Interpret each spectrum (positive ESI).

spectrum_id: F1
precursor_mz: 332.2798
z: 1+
57.070 / 17 "C4H9+";
69.070 / 16 "C5H9+";
81.070 / 17 "C6H9+";
83.086 / 28 "C6H11+";
93.070 / 22 "C7H9+";
95.086 / 62 "C7H11+";
97.065 / 16 "C6H9O+";
107.086 / 37 "C8H11+";
109.101 / 38 "C8H13+";
121.102 / 37 "C9H13+";
135.117 / 100 "C10H15+";
149.133 / 15 "C11H17+";
153.128 / 27 "C10H17O+";
191.180 / 40
Assignment: Ion C18H38NO4+, likely [M+NH4]+ of C18H34O4; structure open. Retention time: 4.8 min.
Chance of each structure for C18H34O4 [M+NH4]+: 0.29 CC(C)CC(C)(C#CC(C)(CC(C)C)OCCO)OCCO; 0.71 none of these

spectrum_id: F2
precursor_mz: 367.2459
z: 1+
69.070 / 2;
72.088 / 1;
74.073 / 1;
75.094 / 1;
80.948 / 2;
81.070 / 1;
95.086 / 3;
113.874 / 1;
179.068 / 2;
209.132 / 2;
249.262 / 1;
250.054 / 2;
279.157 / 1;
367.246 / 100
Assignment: Tentative composition C19H36NaO5+. Retention time: 4.8 min.

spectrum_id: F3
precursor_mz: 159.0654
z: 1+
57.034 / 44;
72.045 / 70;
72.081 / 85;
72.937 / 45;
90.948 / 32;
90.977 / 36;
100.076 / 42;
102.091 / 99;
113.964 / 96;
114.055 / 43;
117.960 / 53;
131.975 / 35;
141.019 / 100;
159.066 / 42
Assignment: Tentative composition C7H11O4+. Possibly formed in the source. Some main peaks are unassigned, so the spectrum may be mixed. Retention time: 4.8 min.

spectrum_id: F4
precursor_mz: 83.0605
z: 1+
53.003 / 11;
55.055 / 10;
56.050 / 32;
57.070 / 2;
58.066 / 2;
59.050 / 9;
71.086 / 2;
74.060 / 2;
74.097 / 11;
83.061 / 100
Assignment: Ion C4H7N2+, likely [M+H]+ of C4H6N2; structure open. Retention time: 4.8 min.

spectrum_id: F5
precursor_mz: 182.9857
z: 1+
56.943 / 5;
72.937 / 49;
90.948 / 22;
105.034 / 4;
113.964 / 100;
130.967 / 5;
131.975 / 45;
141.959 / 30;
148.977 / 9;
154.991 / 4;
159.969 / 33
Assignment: Reads as inorganic or metal-containing ion. Retention time: 4.8 min.

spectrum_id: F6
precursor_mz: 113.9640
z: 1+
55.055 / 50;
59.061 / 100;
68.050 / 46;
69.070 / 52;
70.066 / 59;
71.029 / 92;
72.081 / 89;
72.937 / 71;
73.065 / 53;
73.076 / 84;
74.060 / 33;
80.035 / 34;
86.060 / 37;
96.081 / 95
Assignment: Formula: undetermined. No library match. Retention time: 4.8 min.

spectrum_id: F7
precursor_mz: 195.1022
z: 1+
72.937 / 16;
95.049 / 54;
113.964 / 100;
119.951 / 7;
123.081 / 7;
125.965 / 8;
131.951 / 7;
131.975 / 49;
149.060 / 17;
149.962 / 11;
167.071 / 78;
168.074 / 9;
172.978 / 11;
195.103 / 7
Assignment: Ion C11H15O3+, likely [M+H]+ of C11H14O3; structure open. Some main peaks are unassigned, so the spectrum may be mixed. Retention time: 4.8 min.

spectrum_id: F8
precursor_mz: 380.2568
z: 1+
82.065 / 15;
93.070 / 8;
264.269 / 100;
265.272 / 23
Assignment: Likely the lipid SPBP 18:1;O2 (C18H38NO5P, [M+H]+). Some main peaks are unassigned, so the spectrum may be mixed. Retention time: 4.8 min.

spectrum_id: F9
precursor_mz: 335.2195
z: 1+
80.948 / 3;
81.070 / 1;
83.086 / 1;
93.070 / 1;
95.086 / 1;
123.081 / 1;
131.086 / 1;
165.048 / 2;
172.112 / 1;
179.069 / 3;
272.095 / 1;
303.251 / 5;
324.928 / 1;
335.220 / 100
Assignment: Tentative composition C18H32NaO4+. A better scan would help confirm this. Retention time: 4.9 min.

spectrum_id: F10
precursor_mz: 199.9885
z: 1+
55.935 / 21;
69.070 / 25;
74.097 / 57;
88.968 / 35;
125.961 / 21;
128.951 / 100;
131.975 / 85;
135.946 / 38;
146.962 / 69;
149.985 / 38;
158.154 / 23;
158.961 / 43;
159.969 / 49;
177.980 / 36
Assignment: Reads as inorganic or metal-containing ion. Retention time: 4.9 min.

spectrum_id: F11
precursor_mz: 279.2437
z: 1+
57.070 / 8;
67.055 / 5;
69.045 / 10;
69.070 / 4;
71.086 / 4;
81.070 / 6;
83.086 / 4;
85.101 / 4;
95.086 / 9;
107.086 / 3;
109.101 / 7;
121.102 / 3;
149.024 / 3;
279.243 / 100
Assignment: By mass alone: 121.102 C9H13+, 109.101 C8H13+, 107.086 C8H11+, 95.086 C7H11+, 85.101 C6H13+, 83.086 C6H11+, 81.070 C6H9+, 71.086 C5H11+, 69.070 C5H9+, 69.045 C3H5N2+, 67.055 C5H7+, 57.070 C4H9+. Formula candidates: C17H31N2O+ 0.35. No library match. Retention time: 4.9 min.

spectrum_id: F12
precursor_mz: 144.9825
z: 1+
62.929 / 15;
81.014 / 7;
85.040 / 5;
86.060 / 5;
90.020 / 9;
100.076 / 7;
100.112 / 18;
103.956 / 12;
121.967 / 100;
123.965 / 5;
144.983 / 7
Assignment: Reads as inorganic or metal-containing ion. Retention time: 4.9 min.

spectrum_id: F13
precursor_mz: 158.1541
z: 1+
57.070 / 9 "C4H9+";
69.070 / 14 "C5H9+ (C4H11NO lost)";
72.045 / 17 "C3H6NO+ (C6H14 lost)";
72.081 / 10 "C4H10N+ (C5H10O lost)";
83.086 / 7 "C6H11+ (C3H9NO lost)";
84.081 / 10 "C5H10N+ (C4H10O lost)";
90.977 / 9;
102.092 / 31 "C5H12NO+ (C4H8 lost)";
112.076 / 8;
113.964 / 8;
117.960 / 11;
128.951 / 7;
141.019 / 13;
158.154 / 100 "C9H20NO+ precursor"
Assignment: Ion C9H20NO+, likely [M+H]+ of C9H19NO; structure open. Retention time: 4.9 min.

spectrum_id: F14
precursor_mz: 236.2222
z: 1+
55.055 / 25 "C4H7+";
57.070 / 38 "C4H9+ (*CCCC)";
83.086 / 15 "C6H11+";
89.060 / 100;
95.049 / 49;
101.096 / 38 "C6H13O+ (*CCOCCCC)";
107.070 / 21 "C4H11O3+";
125.965 / 7;
145.123 / 31;
159.065 / 9;
163.133 / 22 "C8H19O3+ (*OCCOCCOCCCC)";
172.978 / 26;
179.143 / 16;
219.196 / 31 "C12H27O3+ (NH3 lost)"
Assignment: Likely 1-[2-(2-butoxyethoxy)ethoxy]butane, CCCCOCCOCCOCCCC (C12H26O3, [M+NH4]+). Class: Organooxygen compounds. Retention time: 4.9 min.
Chance of each structure for C12H26O3 [M+NH4]+: 0.75 1-[2-(2-butoxyethoxy)ethoxy]butane, CCCCOCCOCCOCCCC; 0.25 none of these

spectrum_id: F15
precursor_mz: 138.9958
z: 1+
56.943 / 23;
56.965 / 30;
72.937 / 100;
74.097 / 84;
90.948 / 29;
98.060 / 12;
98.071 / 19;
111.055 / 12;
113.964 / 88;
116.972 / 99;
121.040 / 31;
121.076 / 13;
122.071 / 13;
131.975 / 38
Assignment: Formula: undetermined. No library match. Retention time: 5.0 min.

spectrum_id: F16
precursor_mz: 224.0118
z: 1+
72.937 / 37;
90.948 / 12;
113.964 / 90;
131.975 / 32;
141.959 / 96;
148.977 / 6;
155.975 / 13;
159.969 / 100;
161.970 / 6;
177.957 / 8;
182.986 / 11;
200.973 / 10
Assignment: Reads as inorganic or metal-containing ion. Retention time: 5.0 min.

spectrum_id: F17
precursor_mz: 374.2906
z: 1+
62.060 / 6 "C2H8NO+";
81.070 / 21 "C6H9+";
83.086 / 5 "C6H11+";
85.065 / 12 "C5H9O+";
90.977 / 5;
93.037 / 13;
93.070 / 6 "C7H9+";
95.049 / 12 "C6H7O+";
95.086 / 17 "C7H11+";
105.034 / 5 "C7H5O+";
109.102 / 18 "C8H13+";
121.101 / 6 "C9H13+";
135.117 / 5 "C10H15+";
149.060 / 100 "C9H9O2+"
Assignment: Tentative composition C20H40NO5+. A better scan would help confirm this. Retention time: 5.0 min.

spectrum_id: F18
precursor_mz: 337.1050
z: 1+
57.070 / 25 "C4H9+";
69.070 / 21 "C5H9+";
71.086 / 34 "C5H11+";
81.070 / 12 "C6H9+";
83.086 / 15 "C6H11+";
85.101 / 24 "C6H13+";
89.060 / 96;
95.086 / 13 "C7H11+";
97.101 / 13 "C7H13+";
109.065 / 31 "C7H9O+";
133.086 / 39;
195.123 / 29;
321.264 / 37;
337.105 / 100 "C18H18NaO5+ precursor"
Assignment: Ion C18H18NaO5+, likely [M+Na]+ of C18H18O5; structure open. A better scan would help confirm this. Retention time: 5.0 min.

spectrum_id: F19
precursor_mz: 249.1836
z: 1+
57.070 / 25 "C4H9+";
67.055 / 11 "C5H7+";
71.086 / 9 "C5H11+";
81.070 / 29 "C6H9+";
89.060 / 11;
93.070 / 12 "C7H9+";
95.086 / 12 "C7H11+";
107.071 / 19;
107.086 / 11 "C8H11+";
109.102 / 10 "C8H13+";
121.102 / 12 "C9H13+";
133.065 / 9;
149.024 / 11;
249.183 / 100 "C14H26NaO2+ precursor"
Assignment: Ion C14H26NaO2+, likely [M+Na]+ of C14H26O2; structure open. Another ion of the same compound would help confirm this. Retention time: 5.0 min.

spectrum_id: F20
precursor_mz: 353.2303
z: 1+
57.070 / 3 "C4H9+";
59.050 / 6 "C3H7O+";
67.055 / 3 "C5H7+";
71.086 / 3 "C5H11+";
81.070 / 6 "C6H9+";
83.086 / 3 "C6H11+";
93.037 / 9;
93.070 / 5 "C7H9+";
95.086 / 7 "C7H11+";
103.076 / 37 "C5H11O2+";
153.053 / 3 "C6H10NaO3+";
265.178 / 3 "C14H26NaO3+ (C4H8O2 lost)";
318.241 / 14;
353.230 / 100 "C18H34NaO5+ precursor"
Assignment: Ion C18H34NaO5+, likely [M+Na]+ of C18H34O5; structure open. Retention time: 5.0 min.

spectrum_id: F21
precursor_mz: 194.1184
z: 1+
58.066 / 20 "C3H8N+";
72.937 / 5;
81.034 / 5 "C5H5O+";
95.049 / 7 "C6H7O+ (C5H9NO lost)";
111.969 / 5;
112.967 / 3;
113.964 / 31;
125.965 / 3;
129.979 / 3;
131.975 / 16;
135.045 / 56 "C8H7O2+ (C3H9N lost)";
136.048 / 6;
167.071 / 6;
194.118 / 100 "C11H16NO2+ precursor"
Assignment: Tentatively (4-carboxyphenyl)methyl-trimethylazanium, C[N+](C)(C)Cc1ccc(C(=O)O)cc1 (C11H16NO2, [M]+). Retention time: 5.1 min.
Chance of each structure for C11H16NO2 [M]+: 0.58 (4-carboxyphenyl)methyl-trimethylazanium, C[N+](C)(C)Cc1ccc(C(=O)O)cc1; 0.42 none of these

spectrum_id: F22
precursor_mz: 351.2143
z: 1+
57.070 / 10 "C4H9+";
59.050 / 14 "C3H7O+";
71.086 / 10 "C5H11+";
81.070 / 14 "C6H9+";
95.086 / 6 "C7H11+";
121.102 / 11 "C9H13+";
125.021 / 15 "C4H6NaO3+";
179.034 / 16;
195.064 / 37 "C8H12NaO4+";
233.154 / 11 "C15H21O2+";
263.162 / 15 "C14H24NaO3+ (C4H8O2 lost)";
277.178 / 12 "C15H26NaO3+ (C3H6O2 lost)";
335.222 / 8;
351.215 / 100 "C18H32NaO5+ precursor"
Assignment: Tentative composition C18H32NaO5+. Retention time: 5.1 min.

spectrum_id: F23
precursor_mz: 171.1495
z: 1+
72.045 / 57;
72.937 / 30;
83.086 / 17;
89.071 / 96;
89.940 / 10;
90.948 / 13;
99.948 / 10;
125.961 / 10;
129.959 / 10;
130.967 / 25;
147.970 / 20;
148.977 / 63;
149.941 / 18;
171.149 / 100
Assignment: The ion is C9H19N2O+. A better scan would help confirm this. Retention time: 5.1 min.

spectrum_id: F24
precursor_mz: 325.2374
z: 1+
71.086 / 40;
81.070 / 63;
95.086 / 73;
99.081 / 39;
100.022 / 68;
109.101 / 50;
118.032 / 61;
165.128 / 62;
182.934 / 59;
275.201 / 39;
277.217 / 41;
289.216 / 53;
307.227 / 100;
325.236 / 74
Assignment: Precursor loses H2O to 307.227, 2 H2O to 289.216. By mass alone: 165.128 C11H17O+, 109.101 C8H13+, 99.081 C6H11O+, 95.086 C7H11+, 81.070 C6H9+, 71.086 C5H11+. Formula: undetermined. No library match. Retention time: 5.1 min.

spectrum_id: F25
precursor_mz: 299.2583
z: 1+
57.070 / 48 "C4H9+";
67.055 / 56 "C5H7+";
69.070 / 46 "C5H9+";
71.049 / 31 "C4H7O+";
81.070 / 100 "C6H9+";
83.086 / 44 "C6H11+";
93.070 / 38 "C7H9+";
95.086 / 92 "C7H11+";
107.086 / 31 "C8H11+";
109.101 / 73 "C8H13+";
121.102 / 37 "C9H13+";
123.117 / 43 "C9H15+";
265.216 / 80 "C17H29O2+ (CH6O lost)";
282.280 / 37
Assignment: Likely the lipid FA 18:1;O (C18H34O3, [M+H]+). Retention time: 5.1 min.

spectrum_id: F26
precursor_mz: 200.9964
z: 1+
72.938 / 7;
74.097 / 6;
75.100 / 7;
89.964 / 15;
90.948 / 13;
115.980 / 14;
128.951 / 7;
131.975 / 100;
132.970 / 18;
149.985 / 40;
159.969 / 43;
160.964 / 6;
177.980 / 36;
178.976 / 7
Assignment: Reads as inorganic or metal-containing ion. Retention time: 5.1 min.

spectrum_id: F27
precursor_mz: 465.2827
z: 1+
57.070 / 1 "C4H9+";
69.034 / 3 "C4H5O+";
81.070 / 2 "C6H9+";
83.049 / 1 "C5H7O+";
83.086 / 1 "C6H11+";
95.086 / 2 "C7H11+";
129.055 / 3 "C6H9O3+";
133.102 / 1 "C10H13+";
135.117 / 1 "C10H15+";
155.011 / 1;
275.201 / 3 "C18H27O2+";
412.315 / 1;
465.283 / 100 "C24H42NaO7+ precursor"
Assignment: Ion C24H42NaO7+, likely [M+Na]+ of C24H42O7; structure open. Another ion of the same compound would help confirm this. Retention time: 5.1 min.

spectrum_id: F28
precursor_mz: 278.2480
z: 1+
67.055 / 6 "C5H7+";
71.086 / 3 "C5H11+";
81.070 / 11 "C6H9+";
93.070 / 3 "C7H9+";
95.086 / 12 "C7H11+";
107.086 / 3 "C8H11+";
109.101 / 6 "C8H13+";
121.102 / 4 "C9H13+";
123.117 / 3 "C9H15+";
135.117 / 3 "C10H15+";
149.133 / 3 "C11H17+";
260.201 / 5;
261.222 / 5 "C18H29O+ (NH3 lost)";
278.248 / 100 "C18H32NO+ precursor"
Assignment: Likely the lipid FA 18:3 amide (C18H31NO, [M+H]+). Retention time: 5.1 min.

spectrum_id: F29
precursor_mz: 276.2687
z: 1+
57.070 / 2 "C4H9+";
67.055 / 1 "C5H7+";
79.055 / 1 "C6H7+";
81.070 / 2 "C6H9+";
93.070 / 3 "C7H9+";
95.086 / 4 "C7H11+";
107.086 / 1 "C8H11+";
109.102 / 1 "C8H13+";
119.086 / 2 "C9H11+";
133.102 / 1 "C10H13+";
135.117 / 2 "C10H15+";
235.170 / 3;
249.222 / 2;
276.269 / 100 "C19H34N+ precursor"
Assignment: Tentative composition C19H34N+. Retention time: 5.2 min.

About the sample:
Species: Mus musculus
Instrument: Q Exactive
Time: 10 weeks
Material: blood plasma
Data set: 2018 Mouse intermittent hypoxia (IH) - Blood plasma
Tags: intermittent hypoxia, Blood plasma
